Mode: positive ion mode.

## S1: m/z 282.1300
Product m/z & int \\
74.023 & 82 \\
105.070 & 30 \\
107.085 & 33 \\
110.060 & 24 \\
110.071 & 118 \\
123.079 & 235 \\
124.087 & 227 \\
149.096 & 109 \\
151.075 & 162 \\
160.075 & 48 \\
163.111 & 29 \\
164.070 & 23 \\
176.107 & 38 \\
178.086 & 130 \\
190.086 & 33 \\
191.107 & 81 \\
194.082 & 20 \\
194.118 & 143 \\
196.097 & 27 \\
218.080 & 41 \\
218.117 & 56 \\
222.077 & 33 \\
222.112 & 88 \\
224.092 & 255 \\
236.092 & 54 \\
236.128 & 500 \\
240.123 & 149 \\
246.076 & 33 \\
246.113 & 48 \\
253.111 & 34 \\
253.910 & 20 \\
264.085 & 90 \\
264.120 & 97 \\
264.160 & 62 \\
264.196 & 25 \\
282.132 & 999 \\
Mass differences fit H2O to 264.120. Peaks explained: 240.123 C12H18NO4+, 236.128 C13H18NO3+, 224.092 C11H14NO4+, 151.075 C9H11O2+. Tentative composition C14H20NO5+. Elutes at 1.9 min.

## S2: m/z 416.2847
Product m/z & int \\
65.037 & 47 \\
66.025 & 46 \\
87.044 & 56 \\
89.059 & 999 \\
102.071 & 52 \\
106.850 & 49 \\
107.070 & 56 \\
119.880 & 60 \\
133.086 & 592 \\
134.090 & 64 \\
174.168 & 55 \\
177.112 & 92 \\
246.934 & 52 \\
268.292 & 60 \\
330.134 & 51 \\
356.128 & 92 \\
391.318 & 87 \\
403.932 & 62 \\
C18H42NO9+; most likely C18H38O9 as [M+NH4]+. No structure assigned. Class: Organooxygen compounds. A better scan would help confirm this. Elutes at 1.5 min.
Possible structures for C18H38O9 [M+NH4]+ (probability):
3,6,9,12,15,18,21,24-octaoxahexacosan-1-ol, CCOCCOCCOCCOCCOCCOCCOCCOCCO, p=0.30
other, p=0.70

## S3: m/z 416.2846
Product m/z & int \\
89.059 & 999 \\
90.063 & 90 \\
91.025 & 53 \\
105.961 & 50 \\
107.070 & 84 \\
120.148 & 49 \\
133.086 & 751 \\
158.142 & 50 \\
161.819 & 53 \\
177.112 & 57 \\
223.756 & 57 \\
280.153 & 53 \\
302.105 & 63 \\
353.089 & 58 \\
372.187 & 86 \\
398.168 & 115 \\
Peaks explained: 133.086 C6H13O3+, 107.070 C4H11O3+, 89.059 C4H9O2+. C18H42NO9+; most likely C18H38O9 as [M+NH4]+. No structure assigned. Class: Organooxygen compounds. Elutes at 1.9 min.
Possible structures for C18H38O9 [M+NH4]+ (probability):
3,6,9,12,15,18,21,24-octaoxahexacosan-1-ol, CCOCCOCCOCCOCCOCCOCCOCCOCCO, p=0.22
OCCOCCOCCOCCCCOCCOCCOCCOCCO, p=0.11
other, p=0.67

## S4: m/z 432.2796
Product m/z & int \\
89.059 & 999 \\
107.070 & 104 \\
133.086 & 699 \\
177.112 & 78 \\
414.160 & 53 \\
Assigned ions: 133.086 C6H13O3+, 89.059 C4H9O2+. [M+NH4]+ of C18H38O10, probably Nonaethylene glycol, OCCOCCOCCOCCOCCOCCOCCOCCOCCO. Class: Organooxygen compounds. Elutes at 2.0 min.
Possible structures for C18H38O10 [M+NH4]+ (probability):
Nonaethylene glycol, OCCOCCOCCOCCOCCOCCOCCOCCOCCO, p=0.85
other, p=0.15

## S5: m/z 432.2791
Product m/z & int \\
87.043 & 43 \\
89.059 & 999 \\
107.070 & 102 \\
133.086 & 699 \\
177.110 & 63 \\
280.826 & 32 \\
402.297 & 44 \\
Fragments: 133.086 C6H13O3+, 107.070 C4H11O3+, 89.059 C4H9O2+, 87.043 C4H7O2+. [M+NH4]+ of C18H38O10, probably Nonaethylene glycol, OCCOCCOCCOCCOCCOCCOCCOCCOCCO. Class: Organooxygen compounds. Elutes at 1.4 min.
Possible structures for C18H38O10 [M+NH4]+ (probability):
Nonaethylene glycol, OCCOCCOCCOCCOCCOCCOCCOCCOCCO, p=0.84
other, p=0.16

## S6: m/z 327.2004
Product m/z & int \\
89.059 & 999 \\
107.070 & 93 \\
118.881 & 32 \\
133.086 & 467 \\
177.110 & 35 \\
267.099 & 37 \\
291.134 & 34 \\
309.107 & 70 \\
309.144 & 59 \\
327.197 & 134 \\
[M+H]+ of C14H30O8; best candidate, uncertain: heptaethylene glycol, OCCOCCOCCOCCOCCOCCOCCO. Another ion of the same compound would help confirm this. Elutes at 2.1 min.

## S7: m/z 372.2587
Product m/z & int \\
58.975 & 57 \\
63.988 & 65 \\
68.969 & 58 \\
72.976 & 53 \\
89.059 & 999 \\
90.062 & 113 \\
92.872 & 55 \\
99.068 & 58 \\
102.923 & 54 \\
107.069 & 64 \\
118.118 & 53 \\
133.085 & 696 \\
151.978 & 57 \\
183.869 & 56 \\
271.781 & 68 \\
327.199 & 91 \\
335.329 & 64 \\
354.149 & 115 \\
C16H38NO8+; most likely C16H34O8 as [M+NH4]+. No structure assigned. A better scan would help confirm this. Elutes at 1.8 min.
Possible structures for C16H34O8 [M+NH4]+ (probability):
CCOCCOCCOCCOCCOCCOCCOCCO, p=0.10
other, p=0.90

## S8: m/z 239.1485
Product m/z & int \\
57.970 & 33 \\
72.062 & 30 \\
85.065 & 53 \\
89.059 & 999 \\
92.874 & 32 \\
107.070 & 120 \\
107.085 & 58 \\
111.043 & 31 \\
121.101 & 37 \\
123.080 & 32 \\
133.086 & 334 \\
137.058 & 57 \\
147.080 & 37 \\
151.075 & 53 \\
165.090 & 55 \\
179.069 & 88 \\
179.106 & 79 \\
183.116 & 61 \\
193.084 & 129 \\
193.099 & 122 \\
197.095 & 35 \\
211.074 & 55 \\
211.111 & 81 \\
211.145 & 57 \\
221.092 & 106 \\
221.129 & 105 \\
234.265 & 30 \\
By mass alone: 133.086 C6H13O3+, 107.070 C4H11O3+, 89.059 C4H9O2+. Commonly read as 133.086 (polyethylene glycol unit), 89.059 (polyethylene glycol unit), though other structures fit. Ranked ion formulas (unconfirmed): C10H23O6+, score 0.46. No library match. Elutes at 2.1 min.

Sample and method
Source given for the study: environmental samples
Acquired on: Q Exactive
Preparation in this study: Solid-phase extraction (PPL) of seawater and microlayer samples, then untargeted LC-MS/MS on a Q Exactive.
This injection: material: dissolved organic matter; setting: seaspray mesocosm; extract: solid-phase extraction (PPL)
Study: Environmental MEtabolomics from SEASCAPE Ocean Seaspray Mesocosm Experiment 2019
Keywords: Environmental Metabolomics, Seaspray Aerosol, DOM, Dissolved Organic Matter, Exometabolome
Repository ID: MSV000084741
